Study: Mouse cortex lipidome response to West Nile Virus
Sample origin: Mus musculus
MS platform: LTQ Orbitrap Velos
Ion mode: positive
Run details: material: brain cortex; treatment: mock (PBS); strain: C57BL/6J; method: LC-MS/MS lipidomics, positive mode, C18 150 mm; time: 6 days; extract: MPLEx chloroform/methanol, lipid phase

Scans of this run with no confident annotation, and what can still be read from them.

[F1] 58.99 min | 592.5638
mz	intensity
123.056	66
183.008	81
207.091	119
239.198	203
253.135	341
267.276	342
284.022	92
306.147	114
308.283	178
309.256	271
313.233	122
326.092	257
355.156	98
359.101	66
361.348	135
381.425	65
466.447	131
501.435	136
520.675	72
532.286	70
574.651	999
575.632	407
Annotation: Ion formula C38H74NO3+; adduct and structure open. This scan alone may not settle the call.

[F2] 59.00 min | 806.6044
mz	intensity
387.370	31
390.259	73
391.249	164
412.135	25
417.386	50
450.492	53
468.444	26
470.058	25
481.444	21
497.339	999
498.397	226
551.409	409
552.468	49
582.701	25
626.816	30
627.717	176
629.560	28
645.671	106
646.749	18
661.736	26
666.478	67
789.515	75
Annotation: Tentative composition C47H85NO7P+.
Peaks:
497.339 C28H50O5P+
551.409 C32H58NO4P+•

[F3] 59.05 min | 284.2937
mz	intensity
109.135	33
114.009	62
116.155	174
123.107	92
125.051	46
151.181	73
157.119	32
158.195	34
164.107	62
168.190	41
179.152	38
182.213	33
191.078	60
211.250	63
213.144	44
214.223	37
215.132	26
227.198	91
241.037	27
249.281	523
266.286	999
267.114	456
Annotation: Ion formula C18H38NO+; adduct and structure open.

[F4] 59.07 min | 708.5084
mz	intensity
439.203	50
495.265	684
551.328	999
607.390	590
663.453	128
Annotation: Neutral losses: C2H7N to 663.453. Ranked ion formulas (unconfirmed): C44H71NO4P+ 0.19.

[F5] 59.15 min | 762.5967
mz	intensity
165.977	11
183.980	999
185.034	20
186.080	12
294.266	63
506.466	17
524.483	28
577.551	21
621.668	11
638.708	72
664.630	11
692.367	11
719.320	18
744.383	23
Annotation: Tentatively the lipid PC 34:0 (C42H84NO8P, [M+H]+). This scan alone may not settle the call. (p = 0.66)

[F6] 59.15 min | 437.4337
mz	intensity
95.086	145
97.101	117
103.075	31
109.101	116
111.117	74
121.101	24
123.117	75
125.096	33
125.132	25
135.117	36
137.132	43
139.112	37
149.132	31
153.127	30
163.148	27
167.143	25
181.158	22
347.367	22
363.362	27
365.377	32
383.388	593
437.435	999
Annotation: Tentative composition C29H57O2+. This ion alone may not settle the call. (p = 0.59).
Peaks:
95.086 C7H11+
97.101 C7H13+
103.075 C5H11O2+
109.101 C8H13+
111.117 C8H15+
121.101 C9H13+
123.117 C9H15+
125.096 C8H13O+
125.132 C9H17+
135.117 C10H15+
137.132 C10H17+
139.112 C9H15O+
149.132 C11H17+
153.127 C10H17O+
163.148 C12H19+
167.143 C11H19O+
363.362 C25H47O+
365.377 C25H49O+
383.388 C25H51O2+
437.435 C29H57O2+ (precursor)

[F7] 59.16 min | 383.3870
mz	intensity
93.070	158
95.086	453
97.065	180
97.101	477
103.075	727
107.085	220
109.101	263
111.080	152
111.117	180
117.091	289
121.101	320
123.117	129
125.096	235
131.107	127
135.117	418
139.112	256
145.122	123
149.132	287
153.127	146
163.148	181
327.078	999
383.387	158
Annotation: Tentative composition C25H51O2+. (p = 0.87).
Peaks:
93.070 C7H9+
95.086 C7H11+
97.065 C6H9O+
97.101 C7H13+
103.075 C5H11O2+
107.085 C8H11+
109.101 C8H13+
111.080 C7H11O+
111.117 C8H15+
117.091 C6H13O2+
121.101 C9H13+
123.117 C9H15+
125.096 C8H13O+
131.107 C7H15O2+
135.117 C10H15+
139.112 C9H15O+
145.122 C8H17O2+
149.132 C11H17+
153.127 C10H17O+
163.148 C12H19+
383.387 C25H51O2+ (precursor)

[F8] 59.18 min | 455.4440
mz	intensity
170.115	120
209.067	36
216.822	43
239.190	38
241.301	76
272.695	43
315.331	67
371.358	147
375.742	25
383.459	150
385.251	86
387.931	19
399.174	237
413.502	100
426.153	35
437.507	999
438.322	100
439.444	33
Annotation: Tentative composition C29H59O3+. This scan alone may not settle the call. Much of the strong signal is not assigned to this ion.

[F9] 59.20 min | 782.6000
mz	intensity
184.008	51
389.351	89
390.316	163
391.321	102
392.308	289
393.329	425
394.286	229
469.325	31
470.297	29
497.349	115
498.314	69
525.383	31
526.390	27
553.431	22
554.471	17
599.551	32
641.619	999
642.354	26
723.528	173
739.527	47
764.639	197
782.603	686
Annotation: Tentative composition C45H85NO7P+. This scan alone may not settle the call.

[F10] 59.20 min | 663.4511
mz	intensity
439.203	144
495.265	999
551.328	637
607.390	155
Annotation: [M+H]+ of C42H63O4P, probably Tris(2,4-di-tert-butylphenyl)phosphate, CC(C)(C)c1ccc(OP(=O)(Oc2ccc(C(C)(C)C)cc2C(C)(C)C)Oc2ccc(C(C)(C)C)cc2C(C)(C)C)c(C(C)(C)C)c1. (p = 0.80).
Chance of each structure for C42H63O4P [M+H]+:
80% Tris(2,4-di-tert-butylphenyl)phosphate, CC(C)(C)c1ccc(OP(=O)(Oc2ccc(C(C)(C)C)cc2C(C)(C)C)Oc2ccc(C(C)(C)C)cc2C(C)(C)C)c(C(C)(C)C)c1
4% tris(3,5-ditert-butylphenyl) phosphate, CC(C)(C)c1cc(OP(=O)(Oc2cc(C(C)(C)C)cc(C(C)(C)C)c2)Oc2cc(C(C)(C)C)cc(C(C)(C)C)c2)cc(C(C)(C)C)c1
16% not listed
Peaks:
439.203 C26H32O4P+
495.265 C30H40O4P+
551.328 C34H48O4P+
607.390 C38H56O4P+

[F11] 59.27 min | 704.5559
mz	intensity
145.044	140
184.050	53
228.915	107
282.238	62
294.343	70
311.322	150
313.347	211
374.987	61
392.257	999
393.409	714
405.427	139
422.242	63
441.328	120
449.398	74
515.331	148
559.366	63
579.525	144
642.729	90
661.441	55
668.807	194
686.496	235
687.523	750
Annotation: Probably PE O-34:1, C39H78NO7P, as [M+H]+. This scan alone may not settle the call. (p = 0.88).
Peaks:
313.347 C21H45O+
392.257 C19H39NO5P+
393.409 C27H53O+
449.398 C29H53O3+

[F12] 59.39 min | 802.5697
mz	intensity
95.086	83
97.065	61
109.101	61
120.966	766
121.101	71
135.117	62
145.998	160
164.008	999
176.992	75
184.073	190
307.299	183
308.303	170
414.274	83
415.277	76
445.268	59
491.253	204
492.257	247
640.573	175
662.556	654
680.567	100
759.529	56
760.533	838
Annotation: Tentative composition C45H82NNaO7P+. This scan alone may not settle the call.

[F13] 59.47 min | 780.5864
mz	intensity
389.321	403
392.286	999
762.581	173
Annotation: Ion formula C45H83NO7P+; adduct and structure open. This scan alone may not settle the call.

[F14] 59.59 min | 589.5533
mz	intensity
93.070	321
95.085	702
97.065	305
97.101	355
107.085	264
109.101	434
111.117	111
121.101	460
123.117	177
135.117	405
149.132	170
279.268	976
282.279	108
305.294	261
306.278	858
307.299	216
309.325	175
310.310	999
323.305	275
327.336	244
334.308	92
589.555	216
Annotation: Tentative composition C39H73O3+. (p = 0.59).
Peaks:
93.070 C7H9+
95.085 C7H11+
97.065 C6H9O+
97.101 C7H13+
107.085 C8H11+
109.101 C8H13+
111.117 C8H15+
121.101 C9H13+
123.117 C9H15+
135.117 C10H15+
149.132 C11H17+
279.268 C19H35O+
307.299 C21H39O+
589.555 C39H73O3+ (precursor)

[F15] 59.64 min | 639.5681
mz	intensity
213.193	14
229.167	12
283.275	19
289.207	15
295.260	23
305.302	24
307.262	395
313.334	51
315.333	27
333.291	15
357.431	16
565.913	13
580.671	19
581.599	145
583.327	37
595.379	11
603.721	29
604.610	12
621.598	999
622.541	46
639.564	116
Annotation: Tentative composition C43H75O3+. This scan alone may not settle the call. Much of the strong signal is not assigned to this ion.
